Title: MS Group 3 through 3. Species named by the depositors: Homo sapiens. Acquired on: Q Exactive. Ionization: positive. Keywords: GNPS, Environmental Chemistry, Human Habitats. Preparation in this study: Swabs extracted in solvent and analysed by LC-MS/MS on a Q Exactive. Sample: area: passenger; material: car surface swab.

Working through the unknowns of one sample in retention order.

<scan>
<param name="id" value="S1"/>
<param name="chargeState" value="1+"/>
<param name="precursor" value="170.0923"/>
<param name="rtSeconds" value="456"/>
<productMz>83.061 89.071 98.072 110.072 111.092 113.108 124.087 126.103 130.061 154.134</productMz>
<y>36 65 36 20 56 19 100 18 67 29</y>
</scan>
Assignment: Likely formula C7H11N3O2 ([M+H]+, ion C7H12N3O2+). Confidence 0.82.
Peaks:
  83.061: C4H7N2+ (loss of C3H5NO2)
  89.071: C3H9N2O+ (loss of C4H3NO)
  98.072: C4H8N3+ (loss of C3H4O2)
  110.072: C5H8N3+ (loss of C2H4O2)
  111.092: C6H11N2+ (loss of CHNO2)
  124.087: C6H10N3+ (loss of CH2O2)
  126.103: C6H12N3+ (loss of CO2)
  130.061: C4H8N3O2+ (loss of C3H4)

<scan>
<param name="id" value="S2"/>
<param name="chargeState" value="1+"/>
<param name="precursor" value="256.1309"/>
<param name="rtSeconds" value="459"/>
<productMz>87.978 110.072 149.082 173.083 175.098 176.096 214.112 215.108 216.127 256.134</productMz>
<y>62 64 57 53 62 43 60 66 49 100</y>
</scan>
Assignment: No confident formula. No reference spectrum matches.

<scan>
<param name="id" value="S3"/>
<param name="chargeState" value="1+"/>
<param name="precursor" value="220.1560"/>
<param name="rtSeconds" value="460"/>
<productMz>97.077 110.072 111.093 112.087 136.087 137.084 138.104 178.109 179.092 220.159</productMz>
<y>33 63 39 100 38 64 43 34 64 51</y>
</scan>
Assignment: Mass differences fit C3H6 to 178.109. Fragments with one fitting formula: 136.087 C7H10N3+, 97.077 C5H9N2+. No confident formula. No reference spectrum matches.

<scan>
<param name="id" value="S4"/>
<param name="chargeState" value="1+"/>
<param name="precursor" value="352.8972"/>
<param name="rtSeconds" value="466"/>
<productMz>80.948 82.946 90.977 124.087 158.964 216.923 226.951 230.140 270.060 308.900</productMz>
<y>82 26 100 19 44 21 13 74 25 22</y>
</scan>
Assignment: Likely salt cluster ion: C4H4O8ClNa6+. Confidence 0.90.

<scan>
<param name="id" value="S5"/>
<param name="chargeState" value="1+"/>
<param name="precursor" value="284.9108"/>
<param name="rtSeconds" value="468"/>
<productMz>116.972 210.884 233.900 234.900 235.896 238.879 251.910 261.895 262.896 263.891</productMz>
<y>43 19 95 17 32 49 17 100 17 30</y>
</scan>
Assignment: Reads as inorganic or metal-containing ion. Confidence 0.80.

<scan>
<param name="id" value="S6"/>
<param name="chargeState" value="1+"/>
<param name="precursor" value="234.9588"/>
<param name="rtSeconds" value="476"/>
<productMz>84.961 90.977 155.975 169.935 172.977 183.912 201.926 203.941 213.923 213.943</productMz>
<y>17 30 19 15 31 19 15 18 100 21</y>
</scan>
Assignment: Reads as inorganic or metal-containing ion. Confidence 0.80.

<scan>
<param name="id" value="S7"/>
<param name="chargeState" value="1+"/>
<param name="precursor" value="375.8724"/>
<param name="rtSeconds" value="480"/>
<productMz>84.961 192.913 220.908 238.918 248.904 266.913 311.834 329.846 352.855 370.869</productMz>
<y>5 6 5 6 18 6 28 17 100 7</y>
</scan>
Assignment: Reads as inorganic or metal-containing ion. Confidence 0.80.

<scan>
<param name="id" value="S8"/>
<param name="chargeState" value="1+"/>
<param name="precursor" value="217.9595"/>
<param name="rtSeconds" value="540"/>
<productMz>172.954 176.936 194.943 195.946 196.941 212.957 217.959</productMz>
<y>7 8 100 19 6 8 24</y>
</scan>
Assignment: Reads as inorganic or metal-containing ion. Confidence 0.80.

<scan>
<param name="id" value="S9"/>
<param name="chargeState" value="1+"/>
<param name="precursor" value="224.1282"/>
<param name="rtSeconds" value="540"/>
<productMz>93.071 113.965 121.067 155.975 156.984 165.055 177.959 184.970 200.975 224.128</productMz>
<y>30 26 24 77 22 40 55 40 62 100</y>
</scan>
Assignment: Tentative composition C12H18NO3+. This spectrum alone may not be enough to confirm it. Much of the strong signal is not assigned to this ion.
